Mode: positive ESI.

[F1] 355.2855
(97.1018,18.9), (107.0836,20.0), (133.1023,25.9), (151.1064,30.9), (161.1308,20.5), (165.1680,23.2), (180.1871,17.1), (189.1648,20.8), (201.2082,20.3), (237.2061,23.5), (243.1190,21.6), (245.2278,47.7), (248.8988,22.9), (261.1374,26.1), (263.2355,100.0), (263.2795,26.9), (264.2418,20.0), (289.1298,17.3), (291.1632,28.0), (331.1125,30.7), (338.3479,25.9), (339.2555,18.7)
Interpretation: Ion formula probably C21H39O4+. Some main peaks are unassigned, so the spectrum may be mixed. RT 351 s.

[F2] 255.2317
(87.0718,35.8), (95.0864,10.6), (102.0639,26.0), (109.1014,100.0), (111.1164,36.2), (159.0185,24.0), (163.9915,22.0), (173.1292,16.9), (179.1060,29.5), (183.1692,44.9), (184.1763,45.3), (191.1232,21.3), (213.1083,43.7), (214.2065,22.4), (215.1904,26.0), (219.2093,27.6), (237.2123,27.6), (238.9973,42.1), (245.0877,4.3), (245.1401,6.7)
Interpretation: Ion formula probably C16H31O2+. Some main peaks are unassigned, so the spectrum may be mixed. RT 363 s.

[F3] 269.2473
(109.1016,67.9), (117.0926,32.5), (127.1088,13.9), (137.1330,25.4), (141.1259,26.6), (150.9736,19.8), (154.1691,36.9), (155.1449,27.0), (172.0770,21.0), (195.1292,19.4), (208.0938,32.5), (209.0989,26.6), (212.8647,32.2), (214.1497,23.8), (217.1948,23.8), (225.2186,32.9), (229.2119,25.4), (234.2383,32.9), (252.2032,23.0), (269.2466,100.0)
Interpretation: Ion formula probably C17H33O2+. Some main peaks are unassigned, so the spectrum may be mixed. RT 367 s.

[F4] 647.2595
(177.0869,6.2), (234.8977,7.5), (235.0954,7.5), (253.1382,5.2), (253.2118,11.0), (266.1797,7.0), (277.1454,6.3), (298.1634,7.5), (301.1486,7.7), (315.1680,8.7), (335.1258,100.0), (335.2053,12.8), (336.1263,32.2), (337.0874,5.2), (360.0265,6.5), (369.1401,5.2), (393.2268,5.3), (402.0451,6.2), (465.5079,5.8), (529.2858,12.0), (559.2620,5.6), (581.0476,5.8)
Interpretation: Ion formula probably C38H40NaO8+. A better scan would help confirm this. RT 368 s.

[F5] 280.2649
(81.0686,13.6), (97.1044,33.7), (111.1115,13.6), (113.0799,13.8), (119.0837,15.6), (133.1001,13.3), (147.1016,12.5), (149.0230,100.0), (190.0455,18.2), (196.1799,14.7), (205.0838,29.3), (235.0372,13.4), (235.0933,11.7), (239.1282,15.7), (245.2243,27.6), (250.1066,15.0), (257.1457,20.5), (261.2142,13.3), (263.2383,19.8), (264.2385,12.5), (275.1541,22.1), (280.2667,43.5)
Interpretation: Ion formula probably C18H34NO+. Some main peaks are unassigned, so the spectrum may be mixed. RT 374 s.

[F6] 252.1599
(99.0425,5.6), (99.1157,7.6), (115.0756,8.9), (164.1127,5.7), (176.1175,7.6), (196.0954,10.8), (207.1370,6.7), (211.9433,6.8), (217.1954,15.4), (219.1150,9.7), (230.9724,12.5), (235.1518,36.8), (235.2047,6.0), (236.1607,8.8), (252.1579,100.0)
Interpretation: Ion formula probably C14H22NO3+. RT 378 s.

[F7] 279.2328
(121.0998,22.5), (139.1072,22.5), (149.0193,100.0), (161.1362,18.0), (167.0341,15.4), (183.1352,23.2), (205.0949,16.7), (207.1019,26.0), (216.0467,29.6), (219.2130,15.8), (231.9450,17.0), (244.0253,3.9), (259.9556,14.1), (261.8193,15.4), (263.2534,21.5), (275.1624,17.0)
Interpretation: Ion formula probably C18H31O2+. Another ion of the same compound would help confirm this. Some main peaks are unassigned, so the spectrum may be mixed. RT 380 s.

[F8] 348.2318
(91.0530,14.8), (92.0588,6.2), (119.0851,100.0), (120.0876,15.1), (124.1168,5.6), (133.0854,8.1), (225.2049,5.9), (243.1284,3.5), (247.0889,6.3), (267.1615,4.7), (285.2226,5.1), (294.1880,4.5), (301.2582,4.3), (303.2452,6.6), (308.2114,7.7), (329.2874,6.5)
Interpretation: Candidate ion formulas, none certain: C24H30NO+, score 0.77. Top candidate: [M+H]+ of C24H29NO. If C24H30NO+: assigned ions: 119.0851 C9H11+, 91.0530 C7H7+. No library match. RT 407 s.

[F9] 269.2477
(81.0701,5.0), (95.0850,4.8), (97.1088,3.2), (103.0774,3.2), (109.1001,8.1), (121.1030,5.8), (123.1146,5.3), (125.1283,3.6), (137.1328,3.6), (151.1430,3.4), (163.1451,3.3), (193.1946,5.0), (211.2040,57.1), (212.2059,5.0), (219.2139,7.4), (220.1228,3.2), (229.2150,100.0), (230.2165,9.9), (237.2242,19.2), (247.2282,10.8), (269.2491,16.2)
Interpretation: Ion C17H33O2+, likely [M+H]+ of C17H32O2; structure open. A better scan would help confirm this. RT 416 s.
Peaks:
269.2491 = C17H33O2+ (precursor)
229.2150 = C14H29O2+
211.2040 = C14H27O+
193.1946 = C14H25+
109.1001 = C8H13+
95.0850 = C7H11+
81.0701 = C6H9+

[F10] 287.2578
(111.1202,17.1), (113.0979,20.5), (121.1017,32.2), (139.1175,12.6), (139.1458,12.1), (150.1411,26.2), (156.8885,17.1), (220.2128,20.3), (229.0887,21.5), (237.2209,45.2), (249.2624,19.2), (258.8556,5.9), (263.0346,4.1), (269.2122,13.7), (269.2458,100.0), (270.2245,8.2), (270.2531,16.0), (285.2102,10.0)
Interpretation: Ion formula probably C17H35O3+. RT 416 s.
Peaks:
269.2458 = C17H33O2+
237.2209 = C16H29O+
121.1017 = C9H13+
Chance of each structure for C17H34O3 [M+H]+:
methyl 11-hydroxyhexadecanoate, CCCCCC(O)CCCCCCCCCC(=O)OC (4%)
12-hydroxyheptadecanoic acid, CCCCCC(O)CCCCCCCCCCC(=O)O (4%)
Methyl 16-hydroxyhexadecanoate, COC(=O)CCCCCCCCCCCCCCCO (4%)
none of these (88%)

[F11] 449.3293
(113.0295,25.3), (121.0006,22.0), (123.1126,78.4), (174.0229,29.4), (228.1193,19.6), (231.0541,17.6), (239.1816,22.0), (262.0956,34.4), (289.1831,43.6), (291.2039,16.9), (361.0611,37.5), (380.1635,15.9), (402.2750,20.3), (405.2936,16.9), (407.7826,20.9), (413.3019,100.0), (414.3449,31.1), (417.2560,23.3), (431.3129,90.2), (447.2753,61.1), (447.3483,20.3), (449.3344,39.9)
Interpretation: Ion formula probably C27H45O5+. A better scan would help confirm this. Some main peaks are unassigned, so the spectrum may be mixed. RT 419 s.

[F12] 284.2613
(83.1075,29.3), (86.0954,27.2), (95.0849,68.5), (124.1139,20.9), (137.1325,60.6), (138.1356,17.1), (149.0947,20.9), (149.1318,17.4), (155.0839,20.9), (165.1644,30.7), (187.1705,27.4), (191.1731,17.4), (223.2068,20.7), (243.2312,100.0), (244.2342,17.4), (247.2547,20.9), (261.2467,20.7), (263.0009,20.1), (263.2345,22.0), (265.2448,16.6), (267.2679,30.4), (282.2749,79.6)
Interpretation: No confident formula. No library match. RT 430 s.

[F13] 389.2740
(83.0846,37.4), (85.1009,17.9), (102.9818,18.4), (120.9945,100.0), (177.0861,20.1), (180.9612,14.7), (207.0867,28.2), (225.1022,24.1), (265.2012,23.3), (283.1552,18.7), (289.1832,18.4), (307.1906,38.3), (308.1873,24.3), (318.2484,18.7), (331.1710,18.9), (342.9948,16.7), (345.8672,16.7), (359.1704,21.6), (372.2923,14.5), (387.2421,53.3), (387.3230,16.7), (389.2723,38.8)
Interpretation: By mass alone: 85.1009 C6H13+, 83.0846 C6H11+. No confident formula. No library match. RT 435 s.

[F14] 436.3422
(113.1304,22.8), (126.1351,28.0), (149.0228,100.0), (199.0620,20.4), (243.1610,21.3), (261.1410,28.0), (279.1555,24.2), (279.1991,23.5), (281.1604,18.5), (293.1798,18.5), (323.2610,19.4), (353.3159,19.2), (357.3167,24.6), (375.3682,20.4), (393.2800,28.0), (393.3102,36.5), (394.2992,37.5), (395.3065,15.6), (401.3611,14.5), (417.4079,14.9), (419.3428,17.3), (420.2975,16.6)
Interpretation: Ion formula probably C26H46NO4+. A better scan would help confirm this. Some main peaks are unassigned, so the spectrum may be mixed. RT 493 s.

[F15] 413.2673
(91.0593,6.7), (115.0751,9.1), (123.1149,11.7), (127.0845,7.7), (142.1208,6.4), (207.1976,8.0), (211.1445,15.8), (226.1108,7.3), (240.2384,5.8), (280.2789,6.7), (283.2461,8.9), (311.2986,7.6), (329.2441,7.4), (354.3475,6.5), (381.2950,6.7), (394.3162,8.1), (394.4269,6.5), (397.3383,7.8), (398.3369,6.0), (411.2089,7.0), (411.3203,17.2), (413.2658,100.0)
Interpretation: The ion is C24H38NaO4+. A better scan would help confirm this. RT 495 s.

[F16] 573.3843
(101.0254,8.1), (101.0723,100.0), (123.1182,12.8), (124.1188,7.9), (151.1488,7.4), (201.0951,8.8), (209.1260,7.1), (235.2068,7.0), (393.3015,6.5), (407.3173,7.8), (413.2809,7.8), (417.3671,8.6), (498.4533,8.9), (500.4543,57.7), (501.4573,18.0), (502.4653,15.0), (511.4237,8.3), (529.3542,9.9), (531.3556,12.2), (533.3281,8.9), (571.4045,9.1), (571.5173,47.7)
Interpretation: By mass alone: 151.1488 C11H19+. No confident formula. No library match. RT 496 s.

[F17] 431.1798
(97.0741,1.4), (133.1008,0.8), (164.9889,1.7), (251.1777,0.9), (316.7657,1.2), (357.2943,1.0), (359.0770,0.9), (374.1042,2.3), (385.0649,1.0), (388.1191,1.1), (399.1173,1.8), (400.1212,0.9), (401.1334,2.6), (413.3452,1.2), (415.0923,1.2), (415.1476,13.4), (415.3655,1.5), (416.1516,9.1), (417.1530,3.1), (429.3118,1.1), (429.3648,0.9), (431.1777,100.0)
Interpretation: Ion formula probably C26H27N2O2S+. A better scan would help confirm this. RT 503 s.

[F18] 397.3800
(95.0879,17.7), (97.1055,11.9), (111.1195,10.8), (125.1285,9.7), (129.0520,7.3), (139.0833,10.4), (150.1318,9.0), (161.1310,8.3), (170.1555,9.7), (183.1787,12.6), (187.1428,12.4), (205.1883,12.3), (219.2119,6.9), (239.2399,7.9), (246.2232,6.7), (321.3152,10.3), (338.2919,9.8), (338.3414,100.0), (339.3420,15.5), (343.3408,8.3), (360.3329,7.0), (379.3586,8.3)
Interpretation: Ion formula probably C24H49N2O2+. RT 504 s.
Peaks:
338.3414 = C22H44NO+
321.3152 = C22H41O+
187.1428 = C9H19N2O2+

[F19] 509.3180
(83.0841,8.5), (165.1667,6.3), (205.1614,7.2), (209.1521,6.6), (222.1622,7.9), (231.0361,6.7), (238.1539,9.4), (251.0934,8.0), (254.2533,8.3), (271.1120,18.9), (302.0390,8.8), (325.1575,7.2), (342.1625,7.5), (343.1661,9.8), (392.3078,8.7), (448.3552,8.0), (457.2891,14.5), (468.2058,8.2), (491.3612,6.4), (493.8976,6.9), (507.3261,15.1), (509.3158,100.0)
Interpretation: Ion formula probably C30H47NaO3P+. Another ion of the same compound would help confirm this. RT 507 s.

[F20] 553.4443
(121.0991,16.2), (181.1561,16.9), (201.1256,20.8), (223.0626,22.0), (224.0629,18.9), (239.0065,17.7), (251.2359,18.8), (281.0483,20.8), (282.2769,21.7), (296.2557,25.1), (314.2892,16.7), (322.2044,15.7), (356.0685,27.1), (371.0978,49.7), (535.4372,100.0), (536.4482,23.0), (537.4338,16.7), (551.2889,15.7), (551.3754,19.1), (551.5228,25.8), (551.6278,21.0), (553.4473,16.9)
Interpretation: Ion formula probably C33H61O6+. A better scan would help confirm this. Some main peaks are unassigned, so the spectrum may be mixed. RT 518 s.

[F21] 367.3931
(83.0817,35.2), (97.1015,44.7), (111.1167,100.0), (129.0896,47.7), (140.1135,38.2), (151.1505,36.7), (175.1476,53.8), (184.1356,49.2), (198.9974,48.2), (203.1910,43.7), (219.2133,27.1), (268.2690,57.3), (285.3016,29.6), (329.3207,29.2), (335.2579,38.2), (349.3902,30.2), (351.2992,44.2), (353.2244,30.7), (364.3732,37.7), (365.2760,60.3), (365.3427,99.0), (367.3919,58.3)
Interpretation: By mass alone: 111.1167 C8H15+, 97.1015 C7H13+. No confident formula. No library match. RT 524 s.

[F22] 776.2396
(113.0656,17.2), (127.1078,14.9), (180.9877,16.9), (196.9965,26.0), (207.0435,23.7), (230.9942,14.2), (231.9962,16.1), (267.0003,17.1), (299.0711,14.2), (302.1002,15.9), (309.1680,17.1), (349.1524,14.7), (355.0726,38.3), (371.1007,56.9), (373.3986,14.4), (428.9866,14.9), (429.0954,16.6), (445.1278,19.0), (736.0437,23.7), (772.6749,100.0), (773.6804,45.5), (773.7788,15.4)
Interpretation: Likely siloxane background ion. A better scan would help confirm this. RT 531 s.

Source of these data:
Species: Homo sapiens
MS platform: maXis
Sample: clinical group: healthy, caries free; extract: methanol-water (4:1); material: saliva; method: C18 reverse phase, ESI positive, maXis; dentition stage: Mixed
Project: Children Saliva
Tags: Saliva Childhood Caries Health
